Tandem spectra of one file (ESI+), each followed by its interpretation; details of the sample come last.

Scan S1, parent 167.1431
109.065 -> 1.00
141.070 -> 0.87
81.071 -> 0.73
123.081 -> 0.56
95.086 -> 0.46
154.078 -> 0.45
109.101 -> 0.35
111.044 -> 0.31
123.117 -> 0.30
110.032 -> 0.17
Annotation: Fragments with one fitting formula: 123.117 C9H15+, 123.081 C8H11O+, 109.101 C8H13+, 109.065 C7H9O+, 95.086 C7H11+, 81.071 C6H9+. RT = 660 s

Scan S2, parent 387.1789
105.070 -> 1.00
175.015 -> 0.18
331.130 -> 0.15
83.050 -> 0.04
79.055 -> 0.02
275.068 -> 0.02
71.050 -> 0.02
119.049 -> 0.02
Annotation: Best ion formula, uncertain: C22H27O6+. RT = 660 s.
Candidates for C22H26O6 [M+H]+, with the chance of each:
Cc1ccc(C2OC3COC(c4ccc(C)cc4)OC3C(C(O)CO)O2)cc1 (0.49)
other (0.51)
Peaks:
105.070 C8H9+

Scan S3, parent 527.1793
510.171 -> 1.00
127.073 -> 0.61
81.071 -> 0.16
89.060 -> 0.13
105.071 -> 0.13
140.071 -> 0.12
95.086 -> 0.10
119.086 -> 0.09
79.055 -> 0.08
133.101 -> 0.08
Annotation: Fragments with one fitting formula: 140.071 C7H10NO2+, 133.101 C10H13+, 119.086 C9H11+, 105.071 C8H9+, 95.086 C7H11+, 89.060 C4H9O2+, 81.071 C6H9+, 79.055 C6H7+. RT = 661 s

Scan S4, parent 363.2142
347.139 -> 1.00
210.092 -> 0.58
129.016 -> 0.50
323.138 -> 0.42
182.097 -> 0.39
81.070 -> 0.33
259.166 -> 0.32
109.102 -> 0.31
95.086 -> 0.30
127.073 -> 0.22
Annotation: Best ion formula, uncertain: C19H32NaO5+. Another ion of the same compound would help confirm this. Some main peaks are unassigned, so the spectrum may be mixed. RT = 661 s

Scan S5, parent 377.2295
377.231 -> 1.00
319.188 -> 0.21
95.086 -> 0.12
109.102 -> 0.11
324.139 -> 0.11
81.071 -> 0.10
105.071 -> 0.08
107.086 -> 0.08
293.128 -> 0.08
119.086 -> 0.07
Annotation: Fragments with one fitting formula: 119.086 C9H11+, 109.102 C8H13+, 107.086 C8H11+, 105.071 C8H9+, 95.086 C7H11+, 81.071 C6H9+. RT = 663 s

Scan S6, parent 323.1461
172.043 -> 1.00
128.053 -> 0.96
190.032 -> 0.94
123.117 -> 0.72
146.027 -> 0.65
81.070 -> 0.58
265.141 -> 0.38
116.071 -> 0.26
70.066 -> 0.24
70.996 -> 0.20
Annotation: Fragments with one fitting formula: 123.117 C9H15+, 116.071 C5H10NO2+, 81.070 C6H9+, 70.066 C4H8N+. RT = 663 s

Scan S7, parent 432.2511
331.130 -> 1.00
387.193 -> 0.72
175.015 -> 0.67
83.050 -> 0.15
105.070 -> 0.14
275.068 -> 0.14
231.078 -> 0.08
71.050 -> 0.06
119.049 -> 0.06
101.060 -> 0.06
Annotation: Fragments with one fitting formula: 105.070 C8H9+, 101.060 C5H9O2+, 83.050 C5H7O+, 71.050 C4H7O+. Ranked ion formulas (unconfirmed): C21H39NO6P+ 0.49. RT = 665 s

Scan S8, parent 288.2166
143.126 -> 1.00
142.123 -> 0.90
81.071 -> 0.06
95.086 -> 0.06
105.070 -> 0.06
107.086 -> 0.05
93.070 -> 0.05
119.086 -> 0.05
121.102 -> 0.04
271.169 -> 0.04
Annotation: Best ion formula, uncertain: C15H30NO4+. This spectrum alone may not be enough to confirm it. Some main peaks are unassigned, so the spectrum may be mixed. RT = 667 s

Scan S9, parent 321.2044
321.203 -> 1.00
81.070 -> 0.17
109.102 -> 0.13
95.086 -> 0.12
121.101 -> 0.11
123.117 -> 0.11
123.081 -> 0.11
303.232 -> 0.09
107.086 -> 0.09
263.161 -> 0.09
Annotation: Best ion formula, uncertain: C17H30NaO4+. RT = 667 s.
Peaks:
81.070 C6H9+
95.086 C7H11+
107.086 C8H11+
109.102 C8H13+
121.101 C9H13+
123.081 C8H11O+ (C9H19NaO3 lost)
123.117 C9H15+ (C8H15NaO4 lost)
263.161 C14H24NaO3+ (C3H6O lost)
321.203 C17H30NaO4+ precursor

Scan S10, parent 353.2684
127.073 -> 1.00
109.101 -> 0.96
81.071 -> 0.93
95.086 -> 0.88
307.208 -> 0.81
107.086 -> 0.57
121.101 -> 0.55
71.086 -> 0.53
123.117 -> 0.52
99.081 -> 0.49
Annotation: The ion is C21H37O4+. RT = 668 s.
Peaks:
71.086 C5H11+
81.071 C6H9+
95.086 C7H11+
99.081 C6H11O+
107.086 C8H11+
109.101 C8H13+
121.101 C9H13+
123.117 C9H15+

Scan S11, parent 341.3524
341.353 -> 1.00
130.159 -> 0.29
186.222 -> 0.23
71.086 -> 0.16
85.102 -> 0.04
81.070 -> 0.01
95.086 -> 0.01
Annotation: Likely 1-dodecyl-3-octylurea, CCCCCCCCCCCCNC(=O)NCCCCCCCC or a close isomer (C21H44N2O, [M+H]+). Class: Organic carbonic acids and derivatives. RT = 675 s.
Candidates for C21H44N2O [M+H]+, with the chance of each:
1-dodecyl-3-octylurea, CCCCCCCCCCCCNC(=O)NCCCCCCCC (0.72)
1-dodecyl-3-(2,2,3,3-tetramethylbutyl)urea, CCCCCCCCCCCCNC(=O)NCC(C)(C)C(C)(C)C (0.04)
other (0.24)
Peaks:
71.086 C5H11+
85.102 C6H13+
130.159 C8H20N+
186.222 C12H28N+ (C9H17NO lost)
341.353 C21H45N2O+ precursor

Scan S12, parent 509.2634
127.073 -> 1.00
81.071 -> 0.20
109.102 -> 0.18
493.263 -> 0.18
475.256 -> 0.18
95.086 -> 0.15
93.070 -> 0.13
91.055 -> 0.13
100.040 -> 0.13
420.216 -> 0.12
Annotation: The ion is C29H37N2O6+. This scan alone may not settle the call. RT = 677 s

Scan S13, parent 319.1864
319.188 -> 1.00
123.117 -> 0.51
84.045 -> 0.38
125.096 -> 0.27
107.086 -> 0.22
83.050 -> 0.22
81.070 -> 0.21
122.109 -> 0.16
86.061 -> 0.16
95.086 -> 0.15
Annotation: Likely formula C14H23NO6 ([M+NH4]+, ion C14H27N2O6+). Class: Fatty Acyls. Another ion of the same compound would help confirm this. RT = 677 s.
Peaks:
81.070 C6H9+
83.050 C5H7O+
84.045 C4H6NO+
86.061 C4H8NO+
95.086 C7H11+
107.086 C8H11+
123.117 C9H15+ (C5H12N2O6 lost)
125.096 C8H13O+ (C6H14N2O5 lost)
319.188 C14H27N2O6+ precursor

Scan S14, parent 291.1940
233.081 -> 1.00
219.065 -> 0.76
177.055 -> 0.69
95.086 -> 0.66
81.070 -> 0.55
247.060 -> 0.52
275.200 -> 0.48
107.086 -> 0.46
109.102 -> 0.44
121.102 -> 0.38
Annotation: The ion is C18H27O3+. This scan alone may not settle the call. RT = 678 s.
Peaks:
81.070 C6H9+
95.086 C7H11+ (C11H16O3 lost)
107.086 C8H11+ (C10H16O3 lost)
109.102 C8H13+ (C10H14O3 lost)
121.102 C9H13+ (C9H14O3 lost)
177.055 C10H9O3+ (C8H18 lost)

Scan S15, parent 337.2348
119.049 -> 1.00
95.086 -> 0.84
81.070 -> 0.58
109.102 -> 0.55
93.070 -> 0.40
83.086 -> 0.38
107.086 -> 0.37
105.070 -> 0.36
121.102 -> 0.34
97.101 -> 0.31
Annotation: Best ion formula, uncertain: C18H34NaO4+. This spectrum alone may not be enough to confirm it. RT = 679 s.
Peaks:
81.070 C6H9+
83.086 C6H11+
93.070 C7H9+
95.086 C7H11+
97.101 C7H13+
105.070 C8H9+
107.086 C8H11+
109.102 C8H13+
119.049 C8H7O+
121.102 C9H13+

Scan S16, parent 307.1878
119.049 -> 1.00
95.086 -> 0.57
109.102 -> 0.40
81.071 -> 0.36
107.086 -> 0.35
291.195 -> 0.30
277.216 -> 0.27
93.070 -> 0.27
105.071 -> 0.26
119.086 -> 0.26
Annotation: Likely formula C16H28O4 ([M+Na]+, ion C16H28NaO4+). RT = 681 s.
Peaks:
81.071 C6H9+
93.070 C7H9+
95.086 C7H11+
105.071 C8H9+
107.086 C8H11+
109.102 C8H13+ (C8H15NaO4 lost)
119.049 C8H7O+ (C8H21NaO3 lost)
119.086 C9H11+ (C7H17NaO4 lost)

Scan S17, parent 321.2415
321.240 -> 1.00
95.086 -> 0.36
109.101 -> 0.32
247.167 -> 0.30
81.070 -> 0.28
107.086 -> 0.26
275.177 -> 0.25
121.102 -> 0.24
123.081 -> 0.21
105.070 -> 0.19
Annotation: Fragments with one fitting formula: 123.081 C8H11O+, 121.102 C9H13+, 109.101 C8H13+, 107.086 C8H11+, 105.070 C8H9+, 95.086 C7H11+, 81.070 C6H9+. RT = 681 s

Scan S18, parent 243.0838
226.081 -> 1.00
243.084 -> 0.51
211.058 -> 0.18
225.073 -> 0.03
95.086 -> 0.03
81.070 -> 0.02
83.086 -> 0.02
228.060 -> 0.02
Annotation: Likely formula C15H14OS ([M+H]+, ion C15H15OS+). RT = 682 s.
Candidates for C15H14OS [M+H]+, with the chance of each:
9,9-dimethylthioxanthene 10-oxide, CC1(C)c2ccccc2S(=O)c2ccccc21 (0.10)
2,7-dimethyl-9H-thioxanthene 10-oxide, Cc1ccc2c(c1)Cc1cc(C)ccc1S2=O (0.07)
2-ethyl-8-methyldibenzothiophene 5-oxide, CCc1ccc2c(c1)-c1cc(C)ccc1S2=O (0.04)
1,2-dimethyl-9H-thioxanthene 10-oxide, Cc1ccc2c(c1C)Cc1ccccc1S2=O (0.04)
other (0.75)
Peaks:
211.058 C14H11S+ (CH4O lost)
226.081 C15H14S+•
243.084 C15H15OS+ precursor

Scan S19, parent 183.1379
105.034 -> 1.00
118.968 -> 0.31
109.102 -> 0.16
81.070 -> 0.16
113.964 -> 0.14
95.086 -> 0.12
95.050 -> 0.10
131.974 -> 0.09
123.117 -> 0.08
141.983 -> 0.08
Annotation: Likely formula C11H18O2 ([M+H]+, ion C11H19O2+). Some main peaks are unassigned, so the spectrum may be mixed. RT = 682 s

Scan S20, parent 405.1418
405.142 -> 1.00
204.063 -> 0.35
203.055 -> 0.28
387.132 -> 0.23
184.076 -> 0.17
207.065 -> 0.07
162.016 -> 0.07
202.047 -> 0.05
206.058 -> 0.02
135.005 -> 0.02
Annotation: Neutral losses: H2O to 387.132. Ranked ion formulas (unconfirmed): C21H22N2NaO5+ 0.75. The first would be C21H22N2O5 as [M+Na]+. Under C21H22N2NaO5+: assigned ions: 387.132 C21H20N2NaO4+, 207.065 C11H11O4+, 206.058 C12H9NNaO+, 204.063 C9H11NNaO3+, 202.047 C9H9NNaO3+, 184.076 C12H10NO+, 162.016 C6H5NNaO3+, 135.005 C5H4NaO3+. RT = 683 s

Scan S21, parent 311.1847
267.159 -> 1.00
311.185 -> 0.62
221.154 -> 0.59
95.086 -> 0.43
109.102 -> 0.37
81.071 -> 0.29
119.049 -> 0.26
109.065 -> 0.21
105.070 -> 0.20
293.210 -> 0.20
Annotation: Best ion formula, uncertain: C17H27O5+. RT = 683 s.
Candidates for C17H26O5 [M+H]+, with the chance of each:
Botrydial, CC(=O)OC1CC(C)C(C=O)C2(O)C1C(C)(C)CC2(C)C=O (0.25)
other (0.75)
Peaks:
81.071 C6H9+
95.086 C7H11+
105.070 C8H9+
109.065 C7H9O+
109.102 C8H13+
119.049 C8H7O+ (C9H20O4 lost)
221.154 C14H21O2+ (C3H6O3 lost)
267.159 C15H23O4+ (C2H4O lost)
311.185 C17H27O5+ precursor

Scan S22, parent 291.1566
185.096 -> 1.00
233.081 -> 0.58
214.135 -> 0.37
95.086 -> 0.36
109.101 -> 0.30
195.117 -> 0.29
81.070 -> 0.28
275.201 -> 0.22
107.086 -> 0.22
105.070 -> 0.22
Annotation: Likely formula C15H24O4 ([M+Na]+, ion C15H24NaO4+). This scan alone may not settle the call. RT = 684 s.
Peaks:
81.070 C6H9+
95.086 C7H11+ (C8H13NaO4 lost)
105.070 C8H9+ (C7H15NaO4 lost)
107.086 C8H11+ (C7H13NaO4 lost)
109.101 C8H13+ (C7H11NaO4 lost)
185.096 C13H13O+ (C2H11NaO3 lost)
195.117 C15H15+ (H9NaO4 lost)
214.135 C15H18O+•

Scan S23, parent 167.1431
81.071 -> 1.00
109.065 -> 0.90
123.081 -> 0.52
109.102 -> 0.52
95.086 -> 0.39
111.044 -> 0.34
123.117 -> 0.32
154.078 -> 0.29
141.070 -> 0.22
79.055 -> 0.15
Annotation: Fragments with one fitting formula: 123.117 C9H15+, 123.081 C8H11O+, 109.102 C8H13+, 109.065 C7H9O+, 95.086 C7H11+, 81.071 C6H9+, 79.055 C6H7+. RT = 685 s

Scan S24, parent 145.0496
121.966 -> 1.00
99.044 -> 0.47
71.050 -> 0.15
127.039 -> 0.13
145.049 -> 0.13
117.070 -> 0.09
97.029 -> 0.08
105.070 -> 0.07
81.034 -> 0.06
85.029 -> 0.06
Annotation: The ion is C6H9O4+. RT = 686 s

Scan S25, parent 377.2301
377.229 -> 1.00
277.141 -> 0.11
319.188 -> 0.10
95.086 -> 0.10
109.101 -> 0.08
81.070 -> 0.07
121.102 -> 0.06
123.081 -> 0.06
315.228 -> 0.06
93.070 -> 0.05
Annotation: Fragments with one fitting formula: 123.081 C8H11O+, 121.102 C9H13+, 109.101 C8H13+, 95.086 C7H11+, 93.070 C7H9+, 81.070 C6H9+. Ranked ion formulas (unconfirmed): C20H34NaO5+ 0.10. RT = 688 s

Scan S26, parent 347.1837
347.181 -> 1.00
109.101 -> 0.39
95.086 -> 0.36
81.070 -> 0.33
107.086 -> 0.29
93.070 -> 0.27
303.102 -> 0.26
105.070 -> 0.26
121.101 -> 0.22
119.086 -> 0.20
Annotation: Fragments with one fitting formula: 121.101 C9H13+, 119.086 C9H11+, 109.101 C8H13+, 107.086 C8H11+, 105.070 C8H9+, 95.086 C7H11+, 93.070 C7H9+, 81.070 C6H9+. RT = 690 s

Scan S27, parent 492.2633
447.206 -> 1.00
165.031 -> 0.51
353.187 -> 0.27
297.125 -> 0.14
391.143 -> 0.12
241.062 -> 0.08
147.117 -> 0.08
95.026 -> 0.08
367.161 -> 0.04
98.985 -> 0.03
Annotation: Neutral losses: C2H7N to 447.206. Fragments with one fitting formula: 147.117 C11H15+. RT = 693 s

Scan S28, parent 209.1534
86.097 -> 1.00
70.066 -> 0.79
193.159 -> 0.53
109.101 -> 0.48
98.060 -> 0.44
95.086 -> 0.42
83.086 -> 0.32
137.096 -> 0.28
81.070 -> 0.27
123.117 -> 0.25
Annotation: Fragments with one fitting formula: 137.096 C9H13O+, 123.117 C9H15+, 109.101 C8H13+, 95.086 C7H11+, 86.097 C5H12N+, 83.086 C6H11+, 81.070 C6H9+. RT = 696 s

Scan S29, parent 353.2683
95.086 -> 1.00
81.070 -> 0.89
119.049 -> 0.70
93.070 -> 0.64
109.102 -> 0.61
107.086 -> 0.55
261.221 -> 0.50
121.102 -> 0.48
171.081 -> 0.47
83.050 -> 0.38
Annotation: Tentatively the lipid MG 18:3 (C21H36O4, [M+H]+). RT = 698 s.
Peaks:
81.070 C6H9+
83.050 C5H7O+
93.070 C7H9+
95.086 C7H11+
107.086 C8H11+
109.102 C8H13+
119.049 C8H7O+
121.102 C9H13+
171.081 C12H11O+ (C9H26O3 lost)

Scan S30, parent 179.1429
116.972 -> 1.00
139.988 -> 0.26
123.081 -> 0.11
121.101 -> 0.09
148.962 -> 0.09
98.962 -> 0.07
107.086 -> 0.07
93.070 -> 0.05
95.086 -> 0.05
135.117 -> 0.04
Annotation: The ion is C12H19O+. Some main peaks are unassigned, so the spectrum may be mixed. RT = 700 s

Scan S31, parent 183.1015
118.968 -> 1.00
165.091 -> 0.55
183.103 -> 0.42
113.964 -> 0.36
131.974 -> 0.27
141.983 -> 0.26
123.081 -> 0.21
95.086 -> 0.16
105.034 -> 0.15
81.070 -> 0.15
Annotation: The ion is C10H15O3+. Some main peaks are unassigned, so the spectrum may be mixed. RT = 702 s

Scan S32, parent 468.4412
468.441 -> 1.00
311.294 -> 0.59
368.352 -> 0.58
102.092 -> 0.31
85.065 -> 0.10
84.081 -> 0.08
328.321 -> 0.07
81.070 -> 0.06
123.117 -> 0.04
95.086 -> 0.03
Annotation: Likely CCCCCCCCCCCCCCCCCC(=O)OCCN1C(C)(C)CC(O)CC1(C)C or a close isomer (C29H57NO3, [M+H]+). Class: Fatty Acyls. RT = 702 s.
Candidates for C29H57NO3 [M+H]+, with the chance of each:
CCCCCCCCCCCCCCCCCC(=O)OCCN1C(C)(C)CC(O)CC1(C)C (0.71)
other (0.29)
Peaks:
81.070 C6H9+
84.081 C5H10N+
85.065 C5H9O+
95.086 C7H11+
102.092 C5H12NO+
123.117 C9H15+
311.294 C20H39O2+ (C9H19NO lost)
328.321 C20H42NO2+ (C9H16O lost)
368.352 C23H46NO2+ (C6H12O lost)
468.441 C29H58NO3+ precursor

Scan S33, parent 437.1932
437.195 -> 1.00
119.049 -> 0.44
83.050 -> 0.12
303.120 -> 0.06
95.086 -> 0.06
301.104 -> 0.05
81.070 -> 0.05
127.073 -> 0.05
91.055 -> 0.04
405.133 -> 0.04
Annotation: Best ion formula, uncertain: C24H30NaO6+. This scan alone may not settle the call. RT = 702 s.
Candidates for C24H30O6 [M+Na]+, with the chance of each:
Eplerenone, COC(=O)C1CC2=CC(=O)CCC2(C)C23OC2CC2(C)C(CCC24CCC(=O)O4)C13 (0.16)
other (0.84)
Peaks:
81.070 C6H9+
83.050 C5H7O+
91.055 C7H7+
95.086 C7H11+
119.049 C8H7O+
127.073 C5H12NaO2+
303.120 C15H20NaO5+ (C9H10O lost)
437.195 C24H30NaO6+ precursor

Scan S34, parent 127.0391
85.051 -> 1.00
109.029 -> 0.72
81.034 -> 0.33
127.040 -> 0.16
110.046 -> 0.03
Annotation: The ion is C6H7O3+. Class: Phenols. Possibly formed in the source. RT = 703 s.
Peaks:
81.034 C5H5O+ (CH2O2 lost)
109.029 C6H5O2+ (H2O lost)
127.040 C6H7O3+ precursor

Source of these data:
Study organism: Streptomyces
Mass spectrometer: Q Exactive
Extract: methanol
Title: Comparative genomics metabolomics analysis of Streptomyces species
